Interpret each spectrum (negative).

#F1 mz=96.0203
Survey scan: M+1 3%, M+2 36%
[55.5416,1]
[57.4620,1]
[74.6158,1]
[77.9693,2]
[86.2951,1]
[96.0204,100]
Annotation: Ion formula C3H2N3O-; adduct and structure open. A better scan would help confirm this. Retention 13.4 min. Collision energy 33.

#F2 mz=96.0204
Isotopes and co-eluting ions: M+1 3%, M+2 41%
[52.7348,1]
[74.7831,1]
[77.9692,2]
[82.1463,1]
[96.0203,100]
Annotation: Ion formula C3H2N3O-; adduct and structure open. A better scan would help confirm this. Retention 13.6 min. Collision energy 33.

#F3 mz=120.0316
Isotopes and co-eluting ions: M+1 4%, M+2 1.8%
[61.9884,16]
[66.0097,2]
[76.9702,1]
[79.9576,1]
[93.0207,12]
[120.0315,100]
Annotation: Ion formula C4H2N5-; adduct and structure open. Retention 13.9 min. Collision energy 33.

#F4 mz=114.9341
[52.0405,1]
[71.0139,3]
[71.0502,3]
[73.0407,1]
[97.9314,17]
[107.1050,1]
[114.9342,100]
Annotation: No confident formula. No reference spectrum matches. Retention 13.9 min. Collision energy 33.

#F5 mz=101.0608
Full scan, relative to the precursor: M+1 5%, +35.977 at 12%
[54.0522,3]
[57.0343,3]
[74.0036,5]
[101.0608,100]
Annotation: C5H9O2-; most likely C5H10O2 as [M-H]-. No structure assigned. Retention 14.0 min. Collision energy 33.

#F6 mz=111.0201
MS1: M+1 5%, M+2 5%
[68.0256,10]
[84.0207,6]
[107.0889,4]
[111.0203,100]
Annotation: Best ion formula, uncertain: C4H3N2O2-. Retention 14.0 min. Collision energy 33.

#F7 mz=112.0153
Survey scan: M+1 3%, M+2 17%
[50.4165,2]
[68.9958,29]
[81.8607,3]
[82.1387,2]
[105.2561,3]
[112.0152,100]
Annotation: Ion formula C3H2N3O2-; adduct and structure open. A better scan would help confirm this. Retention 14.3 min. Collision energy 33.

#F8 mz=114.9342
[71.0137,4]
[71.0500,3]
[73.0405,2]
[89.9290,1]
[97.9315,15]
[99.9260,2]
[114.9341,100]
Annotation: No confident formula. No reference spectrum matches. Retention 14.3 min. Collision energy 33.

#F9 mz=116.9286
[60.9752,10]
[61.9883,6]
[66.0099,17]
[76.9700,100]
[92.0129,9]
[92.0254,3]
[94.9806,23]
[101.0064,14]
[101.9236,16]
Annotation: Reads as inorganic or metal-containing ion. Retention 14.4 min. Collision energy 33.

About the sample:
Acquired on: Thermo Orbitrap Exploris 120
Sample metadata: run type: pooled QC; chromatography: HILIC; ACQUITY UPLC BEH Amide (150 x 2.1 mm, 1.7 μm); material: Colon
Title: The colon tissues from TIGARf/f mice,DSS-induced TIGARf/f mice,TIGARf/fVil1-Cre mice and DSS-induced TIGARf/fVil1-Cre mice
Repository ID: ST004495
